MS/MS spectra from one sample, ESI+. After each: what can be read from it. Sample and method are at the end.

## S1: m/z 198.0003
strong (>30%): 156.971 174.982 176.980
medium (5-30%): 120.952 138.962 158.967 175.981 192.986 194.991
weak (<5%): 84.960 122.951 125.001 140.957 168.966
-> Likely inorganic or metal-containing ion. RT 4.0 min.

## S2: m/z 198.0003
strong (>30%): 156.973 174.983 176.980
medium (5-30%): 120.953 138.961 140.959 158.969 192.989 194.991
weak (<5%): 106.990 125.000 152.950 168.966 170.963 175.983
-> Likely inorganic or metal-containing ion. RT 4.1 min.

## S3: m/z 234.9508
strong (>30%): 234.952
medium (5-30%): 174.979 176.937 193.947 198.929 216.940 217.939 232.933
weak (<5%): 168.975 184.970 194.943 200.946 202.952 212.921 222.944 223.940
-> Likely inorganic or metal-containing ion. RT 4.1 min.

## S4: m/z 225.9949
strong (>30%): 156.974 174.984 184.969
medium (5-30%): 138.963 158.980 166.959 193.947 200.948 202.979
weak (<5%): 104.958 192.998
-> Likely inorganic or metal-containing ion. RT 4.2 min.

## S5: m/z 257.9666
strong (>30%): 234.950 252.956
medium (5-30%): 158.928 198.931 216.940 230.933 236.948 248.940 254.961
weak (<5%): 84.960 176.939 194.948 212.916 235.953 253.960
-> Likely inorganic or metal-containing ion. RT 4.3 min.

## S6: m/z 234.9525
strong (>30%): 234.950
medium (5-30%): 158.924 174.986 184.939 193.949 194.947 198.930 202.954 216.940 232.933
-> Likely inorganic or metal-containing ion. RT 4.3 min.

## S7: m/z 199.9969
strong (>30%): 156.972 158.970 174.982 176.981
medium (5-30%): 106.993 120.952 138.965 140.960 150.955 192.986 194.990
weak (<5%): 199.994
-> Likely inorganic or metal-containing ion. RT 4.4 min.

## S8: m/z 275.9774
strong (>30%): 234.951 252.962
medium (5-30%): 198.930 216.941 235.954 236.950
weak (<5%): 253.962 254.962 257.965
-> Likely inorganic or metal-containing ion. RT 4.5 min.

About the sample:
Organism: Mus musculus
Mass spectrometer: impact
Preparation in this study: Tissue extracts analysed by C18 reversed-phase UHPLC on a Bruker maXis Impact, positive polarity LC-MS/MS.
Sample metadata: method: C18 RP-UHPLC positive maXis Impact; treatment: Candida colonization; material: uterus
